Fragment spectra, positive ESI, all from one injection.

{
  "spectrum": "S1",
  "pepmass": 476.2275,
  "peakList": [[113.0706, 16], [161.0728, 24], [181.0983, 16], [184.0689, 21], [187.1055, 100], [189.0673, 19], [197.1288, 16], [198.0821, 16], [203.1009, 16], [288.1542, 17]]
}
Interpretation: Small ions: 113.0706 C5H9N2O+. Formula: undetermined. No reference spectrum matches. RT 2.5 min.

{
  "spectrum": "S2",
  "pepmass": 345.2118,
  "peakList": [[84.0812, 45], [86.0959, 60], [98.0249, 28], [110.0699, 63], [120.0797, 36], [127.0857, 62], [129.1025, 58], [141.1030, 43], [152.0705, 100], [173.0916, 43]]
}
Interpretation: Small ions: 152.0705 C8H10NO2+, 129.1025 C6H13N2O+, 120.0797 C8H10N+, 86.0959 C5H12N+, 84.0812 C5H10N+. Often a marker: 120.0797 (phenylalanine immonium), 86.0959 (leucine or isoleucine immonium), 84.0812 (lysine or pipecolate immonium); isomers are possible. Formula: undetermined. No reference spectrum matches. RT 2.9 min.

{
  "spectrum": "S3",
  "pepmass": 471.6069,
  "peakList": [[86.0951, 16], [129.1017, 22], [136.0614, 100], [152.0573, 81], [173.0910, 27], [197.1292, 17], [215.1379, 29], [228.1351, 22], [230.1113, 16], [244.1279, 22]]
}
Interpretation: Small ions: 173.0910 C7H13N2O3+, 86.0951 C5H12N+. Often a marker: 86.0951 (leucine or isoleucine immonium); isomers are possible. Formula: undetermined. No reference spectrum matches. RT 2.4 min.

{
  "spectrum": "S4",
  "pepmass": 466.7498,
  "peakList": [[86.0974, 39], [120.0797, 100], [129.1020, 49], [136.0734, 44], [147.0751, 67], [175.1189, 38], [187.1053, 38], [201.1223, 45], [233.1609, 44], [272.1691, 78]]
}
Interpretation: Small ions: 147.0751 C5H11N2O3+, 120.0797 C8H10N+. Often a marker: 120.0797 (phenylalanine immonium); isomers are possible. Formula: undetermined. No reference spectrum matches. RT 3.0 min.

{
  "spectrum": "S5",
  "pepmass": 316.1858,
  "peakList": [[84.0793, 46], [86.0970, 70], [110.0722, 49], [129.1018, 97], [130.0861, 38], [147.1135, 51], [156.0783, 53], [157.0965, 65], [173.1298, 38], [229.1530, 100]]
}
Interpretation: Likely formula C14H25N3O5 ([M+H]+, ion C14H26N3O5+). RT 2.6 min.
Peaks:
86.0970 = C5H12N+
129.1018 = C6H13N2O+
130.0861 = C6H12NO2+
157.0965 = C7H13N2O2+
229.1530 = C11H21N2O3+ (C3H5NO2 lost)

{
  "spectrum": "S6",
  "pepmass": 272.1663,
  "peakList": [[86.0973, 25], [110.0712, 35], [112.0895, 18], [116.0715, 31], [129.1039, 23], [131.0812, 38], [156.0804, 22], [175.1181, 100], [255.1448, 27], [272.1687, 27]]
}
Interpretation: Formula: undetermined. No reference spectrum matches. RT 2.5 min.

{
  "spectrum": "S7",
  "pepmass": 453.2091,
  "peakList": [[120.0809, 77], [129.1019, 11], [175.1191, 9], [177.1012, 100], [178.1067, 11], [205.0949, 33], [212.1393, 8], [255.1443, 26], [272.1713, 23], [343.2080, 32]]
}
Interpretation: Best ion formula, uncertain: C24H29N4O5+. A better scan would help confirm this. RT 2.8 min.
Peaks:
120.0809 = C8H10N+
129.1019 = C6H13N2O+
175.1191 = C6H15N4O2+
177.1012 = C10H13N2O+
212.1393 = C10H18N3O2+
255.1443 = C11H19N4O3+

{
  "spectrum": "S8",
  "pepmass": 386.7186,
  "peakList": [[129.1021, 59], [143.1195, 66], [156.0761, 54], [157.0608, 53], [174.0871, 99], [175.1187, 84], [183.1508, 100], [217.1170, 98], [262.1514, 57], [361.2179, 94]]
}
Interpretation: Formula: undetermined. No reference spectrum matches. RT 2.8 min.

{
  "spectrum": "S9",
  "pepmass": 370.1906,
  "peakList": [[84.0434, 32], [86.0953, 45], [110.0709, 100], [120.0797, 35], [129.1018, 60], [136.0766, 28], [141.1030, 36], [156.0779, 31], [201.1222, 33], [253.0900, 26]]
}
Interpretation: Small ions: 120.0797 C8H10N+, 86.0953 C5H12N+, 84.0434 C4H6NO+. Often a marker: 120.0797 (phenylalanine immonium), 86.0953 (leucine or isoleucine immonium), 84.0434 (glutamate or glutamine fragment); isomers are possible. Formula: undetermined. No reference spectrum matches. RT 2.9 min.

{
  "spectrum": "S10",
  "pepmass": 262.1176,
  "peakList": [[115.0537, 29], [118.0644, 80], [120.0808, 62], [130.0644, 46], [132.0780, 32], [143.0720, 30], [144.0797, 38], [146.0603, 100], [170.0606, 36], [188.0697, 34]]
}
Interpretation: Tentatively Glycyl-tryptophan, NCC(=O)NC(Cc1c[nH]c2ccccc12)C(=O)O or a related isomer (C13H15N3O3, [M+H]+). Class: Carboxylic acids and derivatives. RT 2.8 min.
Chance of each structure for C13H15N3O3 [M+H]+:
Glycyl-tryptophan, NCC(=O)NC(Cc1c[nH]c2ccccc12)C(=O)O 68%
not listed 32%
Peaks:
115.0537 = C9H7+
118.0644 = C8H8N+
120.0808 = C8H10N+
130.0644 = C9H8N+
143.0720 = C10H9N+•
144.0797 = C10H10N+
146.0603 = C9H8NO+
170.0606 = C11H8NO+ (C2H8N2O2 lost)
188.0697 = C11H10NO2+ (C2H6N2O lost)

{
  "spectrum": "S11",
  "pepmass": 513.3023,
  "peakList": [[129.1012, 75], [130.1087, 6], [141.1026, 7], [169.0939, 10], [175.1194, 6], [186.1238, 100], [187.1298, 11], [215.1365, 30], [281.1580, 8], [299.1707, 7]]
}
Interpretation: Likely formula C23H40N6O7 ([M+H]+, ion C23H41N6O7+). RT 2.5 min.
Chance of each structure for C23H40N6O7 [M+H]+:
CC(=O)NC(C)C(=O)NCC(=O)NC(CCCCN)C(=O)N1CCCC1C(=O)NC(C(=O)O)C(C)C (in silico) 13%
not listed 87%
Peaks:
129.1012 = C6H13N2O+
141.1026 = C7H13N2O+
175.1194 = C6H15N4O2+
186.1238 = C8H16N3O2+
281.1580 = C12H25O7+
299.1707 = C13H23N4O4+

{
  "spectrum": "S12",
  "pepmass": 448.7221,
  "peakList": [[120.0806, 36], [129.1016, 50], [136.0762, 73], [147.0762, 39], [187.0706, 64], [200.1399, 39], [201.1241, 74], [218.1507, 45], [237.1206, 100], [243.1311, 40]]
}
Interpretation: Small ions: 136.0762 C8H10NO+, 120.0806 C8H10N+. Often a marker: 136.0762 (tyrosine immonium), 120.0806 (phenylalanine immonium); isomers are possible. Formula: undetermined. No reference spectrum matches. RT 2.7 min.

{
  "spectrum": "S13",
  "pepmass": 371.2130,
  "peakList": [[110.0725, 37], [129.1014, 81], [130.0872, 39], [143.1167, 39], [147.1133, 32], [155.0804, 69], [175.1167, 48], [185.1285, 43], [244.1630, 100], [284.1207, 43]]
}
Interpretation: Formula: undetermined. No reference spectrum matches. RT 2.8 min.

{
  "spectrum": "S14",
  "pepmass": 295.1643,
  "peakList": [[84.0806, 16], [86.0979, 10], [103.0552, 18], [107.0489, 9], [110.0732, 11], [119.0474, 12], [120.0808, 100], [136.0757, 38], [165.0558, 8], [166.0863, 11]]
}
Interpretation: Likely formula C15H22N2O4 ([M+H]+, ion C15H23N2O4+). Class: Carboxylic acids and derivatives. RT 2.7 min.
Chance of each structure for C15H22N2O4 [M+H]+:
H-Leu-Tyr-OH, CC(C)CC(N)C(=O)NC(Cc1ccc(O)cc1)C(=O)O 9%
2-(6-aminohexanoylamino)-3-(4-hydroxyphenyl)propanoic acid, NCCCCCC(=O)NC(Cc1ccc(O)cc1)C(=O)O 7%
Ile-Tyr, CCC(C)C(N)C(=O)NC(Cc1ccc(O)cc1)C(=O)O 5%
not listed 79%
Peaks:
84.0806 = C5H10N+
107.0489 = C7H7O+
120.0808 = C8H10N+
136.0757 = C8H10NO+
166.0863 = C9H12NO2+

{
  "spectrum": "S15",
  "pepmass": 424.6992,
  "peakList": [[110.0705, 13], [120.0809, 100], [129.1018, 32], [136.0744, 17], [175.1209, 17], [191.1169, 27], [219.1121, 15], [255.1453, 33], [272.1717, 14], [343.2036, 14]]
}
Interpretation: Small ions: 120.0809 C8H10N+, 110.0705 C5H8N3+. Often a marker: 120.0809 (phenylalanine immonium); isomers are possible. Formula: undetermined. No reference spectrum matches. RT 2.7 min.

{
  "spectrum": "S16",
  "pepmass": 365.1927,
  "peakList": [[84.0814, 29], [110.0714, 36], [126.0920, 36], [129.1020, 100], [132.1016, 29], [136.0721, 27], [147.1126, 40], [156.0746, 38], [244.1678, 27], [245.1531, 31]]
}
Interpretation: Small ions: 126.0920 C7H12NO+, 84.0814 C5H10N+. Often a marker: 84.0814 (lysine or pipecolate immonium); isomers are possible. Formula: undetermined. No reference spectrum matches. RT 2.5 min.

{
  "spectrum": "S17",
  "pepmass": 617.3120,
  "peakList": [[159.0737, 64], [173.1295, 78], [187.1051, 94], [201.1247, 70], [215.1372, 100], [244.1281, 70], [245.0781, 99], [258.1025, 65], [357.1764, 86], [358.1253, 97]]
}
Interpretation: Likely formula C26H44N6O11 ([M+H]+, ion C26H45N6O11+). A better scan would help confirm this. RT 2.8 min.
Peaks:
201.1247 = C12H15N3+•
244.1281 = C10H18N3O4+
245.0781 = C10H9N6O2+

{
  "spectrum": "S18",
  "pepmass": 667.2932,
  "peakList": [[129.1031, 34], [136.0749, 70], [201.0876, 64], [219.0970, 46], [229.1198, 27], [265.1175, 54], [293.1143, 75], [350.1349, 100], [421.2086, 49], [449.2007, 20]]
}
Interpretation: Formula: undetermined. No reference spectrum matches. RT 2.9 min.

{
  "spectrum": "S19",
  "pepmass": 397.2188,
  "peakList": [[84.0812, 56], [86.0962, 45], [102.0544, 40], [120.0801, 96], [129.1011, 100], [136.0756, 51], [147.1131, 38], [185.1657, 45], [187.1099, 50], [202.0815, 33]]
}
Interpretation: Small ions: 136.0756 C8H10NO+, 120.0801 C8H10N+, 102.0544 C4H8NO2+, 86.0962 C5H12N+, 84.0812 C5H10N+. Often a marker: 136.0756 (tyrosine immonium), 120.0801 (phenylalanine immonium), 86.0962 (leucine or isoleucine immonium); isomers are possible. Formula: undetermined. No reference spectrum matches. RT 2.7 min.

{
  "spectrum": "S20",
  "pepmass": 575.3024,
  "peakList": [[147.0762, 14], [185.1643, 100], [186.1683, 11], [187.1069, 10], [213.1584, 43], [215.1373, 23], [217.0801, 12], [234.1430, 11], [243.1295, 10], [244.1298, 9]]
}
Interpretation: Formula: undetermined. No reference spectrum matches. RT 2.9 min.

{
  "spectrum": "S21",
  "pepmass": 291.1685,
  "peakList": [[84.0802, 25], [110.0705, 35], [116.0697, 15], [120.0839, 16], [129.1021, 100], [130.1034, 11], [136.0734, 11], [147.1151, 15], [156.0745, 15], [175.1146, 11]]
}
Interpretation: Best ion formula, uncertain: C16H23N2O3+. The call may need more than this one scan. RT 2.4 min.
Peaks:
84.0802 = C5H10N+
116.0697 = C5H10NO2+
129.1021 = C6H13N2O+

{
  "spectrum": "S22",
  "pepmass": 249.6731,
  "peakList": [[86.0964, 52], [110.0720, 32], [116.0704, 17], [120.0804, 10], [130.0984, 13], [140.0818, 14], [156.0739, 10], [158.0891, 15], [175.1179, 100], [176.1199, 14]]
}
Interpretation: Formula: undetermined. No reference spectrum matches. RT 2.6 min.

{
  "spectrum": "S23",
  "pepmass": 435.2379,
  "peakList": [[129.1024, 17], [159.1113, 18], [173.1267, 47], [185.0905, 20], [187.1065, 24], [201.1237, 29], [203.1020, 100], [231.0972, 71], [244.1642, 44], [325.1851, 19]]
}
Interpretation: Small ions: 129.1024 C6H13N2O+. Formula: undetermined. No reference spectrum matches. RT 2.7 min.

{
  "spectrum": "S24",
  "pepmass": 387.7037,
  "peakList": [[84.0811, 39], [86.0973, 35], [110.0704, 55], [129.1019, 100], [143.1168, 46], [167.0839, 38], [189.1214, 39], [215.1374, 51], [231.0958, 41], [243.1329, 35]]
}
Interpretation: Small ions: 110.0704 C5H8N3+, 84.0811 C5H10N+. Often a marker: 110.0704 (histidine immonium), 84.0811 (lysine or pipecolate immonium); isomers are possible. Formula: undetermined. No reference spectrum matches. RT 2.6 min.

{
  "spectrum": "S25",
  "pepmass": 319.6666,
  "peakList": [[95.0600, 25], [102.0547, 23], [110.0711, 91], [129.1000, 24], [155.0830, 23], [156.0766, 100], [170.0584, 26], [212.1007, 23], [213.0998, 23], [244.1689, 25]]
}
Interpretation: Small ions: 102.0547 C4H8NO2+, 95.0600 C5H7N2+. Formula: undetermined. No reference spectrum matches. RT 2.5 min.

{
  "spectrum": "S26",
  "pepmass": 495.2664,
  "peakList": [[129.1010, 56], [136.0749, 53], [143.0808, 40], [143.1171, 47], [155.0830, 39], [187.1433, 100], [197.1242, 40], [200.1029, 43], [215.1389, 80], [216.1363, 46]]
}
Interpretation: Small ions: 143.0808 C6H11N2O2+. Formula: undetermined. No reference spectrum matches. RT 2.8 min.

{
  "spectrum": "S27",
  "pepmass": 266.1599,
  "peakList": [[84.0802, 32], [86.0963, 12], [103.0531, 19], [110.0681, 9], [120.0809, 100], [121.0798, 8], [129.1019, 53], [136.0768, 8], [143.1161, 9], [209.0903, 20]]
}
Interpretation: Neutral losses: C6H12O6 to 86.0963. Small ions: 103.0531 C8H7+, 86.0963 C5H12N+, 84.0802 C5H10N+. Often a marker: 84.0802 (lysine or pipecolate immonium); isomers are possible. Formula: undetermined. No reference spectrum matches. RT 2.7 min.

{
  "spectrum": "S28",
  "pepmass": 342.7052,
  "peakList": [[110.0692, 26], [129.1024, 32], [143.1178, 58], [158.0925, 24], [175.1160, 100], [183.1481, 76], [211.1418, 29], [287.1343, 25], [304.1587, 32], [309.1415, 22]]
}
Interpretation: Small ions: 129.1024 C6H13N2O+. Formula: undetermined. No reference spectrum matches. RT 2.7 min.

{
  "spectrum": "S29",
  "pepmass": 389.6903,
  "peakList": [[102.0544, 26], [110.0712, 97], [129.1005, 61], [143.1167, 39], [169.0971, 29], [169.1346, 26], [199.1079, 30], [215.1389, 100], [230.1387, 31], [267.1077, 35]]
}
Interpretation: Small ions: 102.0544 C4H8NO2+. Formula: undetermined. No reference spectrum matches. RT 2.5 min.

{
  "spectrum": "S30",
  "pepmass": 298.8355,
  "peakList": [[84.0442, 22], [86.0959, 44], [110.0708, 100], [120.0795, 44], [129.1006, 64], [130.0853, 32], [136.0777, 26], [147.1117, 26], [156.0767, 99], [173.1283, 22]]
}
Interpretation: Small ions: 86.0959 C5H12N+, 84.0442 C4H6NO+. Often a marker: 86.0959 (leucine or isoleucine immonium), 84.0442 (glutamate or glutamine fragment); isomers are possible. Formula: undetermined. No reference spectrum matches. RT 2.8 min.

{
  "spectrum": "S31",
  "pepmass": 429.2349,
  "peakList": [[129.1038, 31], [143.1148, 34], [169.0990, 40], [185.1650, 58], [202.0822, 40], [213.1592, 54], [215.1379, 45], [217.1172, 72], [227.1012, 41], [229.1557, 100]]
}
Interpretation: Formula: undetermined. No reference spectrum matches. RT 2.8 min.

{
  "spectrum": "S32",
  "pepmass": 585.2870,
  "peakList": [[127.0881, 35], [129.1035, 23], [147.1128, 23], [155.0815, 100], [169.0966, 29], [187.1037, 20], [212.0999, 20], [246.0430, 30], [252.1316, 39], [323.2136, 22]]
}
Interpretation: Best ion formula, uncertain: C25H41N6O10+. A better scan would help confirm this. RT 2.6 min.
Chance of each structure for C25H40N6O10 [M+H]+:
CC(C)C(NC(=O)C1CCCN1C(=O)C1CCCN1C(=O)CN)C(=O)NC(CO)C(=O)NC(CCC(=O)O)C(=O)O (in silico) 12%
not listed 88%
Peaks:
147.1128 = C6H15N2O2+
155.0815 = C7H11N2O2+
169.0966 = C8H13N2O2+

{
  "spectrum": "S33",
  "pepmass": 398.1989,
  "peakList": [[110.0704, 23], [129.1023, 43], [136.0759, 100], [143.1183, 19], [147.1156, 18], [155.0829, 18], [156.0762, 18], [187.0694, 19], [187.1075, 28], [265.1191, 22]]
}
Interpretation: Small ions: 143.1183 C7H15N2O+, 136.0759 C8H10NO+, 129.1023 C6H13N2O+, 110.0704 C5H8N3+. Often a marker: 136.0759 (tyrosine immonium), 110.0704 (histidine immonium); isomers are possible. Formula: undetermined. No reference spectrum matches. RT 2.6 min.

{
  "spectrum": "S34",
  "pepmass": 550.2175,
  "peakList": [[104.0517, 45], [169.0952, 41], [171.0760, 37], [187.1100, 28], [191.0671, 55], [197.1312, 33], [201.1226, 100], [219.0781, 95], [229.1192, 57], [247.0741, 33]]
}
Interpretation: Formula: undetermined. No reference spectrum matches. RT 2.9 min.

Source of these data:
Source: Mus musculus
Acquired on: maXis
Preparation in this study: Frozen tissue extracted with methanol-water (7:3), sulfadimethoxine internal standard; reverse phase C18 LC, ESI positive, maXis Impact HD QTOF.
Run details: extract: methanol-water (7:3); treatment: gavage of Glycocholic acid; method: C18 reverse phase, ESI positive, maXis Impact HD; material: duodenum; health: healthy; background: antibiotic treated (ampicillin, vancomycin, neomycin, metronidazole)
Dataset: Antibiotic Mice All Tissue
Repository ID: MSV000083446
